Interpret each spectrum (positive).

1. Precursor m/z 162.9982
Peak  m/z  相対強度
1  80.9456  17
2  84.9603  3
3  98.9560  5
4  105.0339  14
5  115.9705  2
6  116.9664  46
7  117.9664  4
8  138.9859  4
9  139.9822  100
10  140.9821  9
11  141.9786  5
Likely inorganic or metal-containing ion. (p = 0.80). tR 9.0 min.

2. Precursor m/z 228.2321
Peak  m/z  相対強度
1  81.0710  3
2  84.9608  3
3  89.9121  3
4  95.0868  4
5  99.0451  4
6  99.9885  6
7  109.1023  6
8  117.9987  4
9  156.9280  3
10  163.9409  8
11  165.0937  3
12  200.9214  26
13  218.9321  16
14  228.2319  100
Likely inorganic or metal-containing ion. This scan alone may not settle the call. (p = 0.78). tR 9.0 min.

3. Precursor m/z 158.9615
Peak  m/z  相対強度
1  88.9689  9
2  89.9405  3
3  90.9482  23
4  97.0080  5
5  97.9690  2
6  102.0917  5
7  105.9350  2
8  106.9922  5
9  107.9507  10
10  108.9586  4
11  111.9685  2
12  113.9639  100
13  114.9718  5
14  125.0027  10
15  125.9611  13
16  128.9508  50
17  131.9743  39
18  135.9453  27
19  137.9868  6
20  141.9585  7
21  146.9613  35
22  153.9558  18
Likely inorganic or metal-containing ion. (p = 0.80). tR 9.0 min.

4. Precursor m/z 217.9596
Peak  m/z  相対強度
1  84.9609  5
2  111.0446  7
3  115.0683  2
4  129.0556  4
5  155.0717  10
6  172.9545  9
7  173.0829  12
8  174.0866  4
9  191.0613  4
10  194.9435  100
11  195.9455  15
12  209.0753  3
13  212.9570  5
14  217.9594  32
Likely inorganic or metal-containing ion. (p = 0.80). tR 9.0 min.

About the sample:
Source given for the study: environmental samples
MS platform: Q-Exactive
Preparation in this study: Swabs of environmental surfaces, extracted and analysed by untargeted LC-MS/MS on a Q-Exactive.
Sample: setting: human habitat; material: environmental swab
Dataset: MS Human Habitat Group 2
Tags: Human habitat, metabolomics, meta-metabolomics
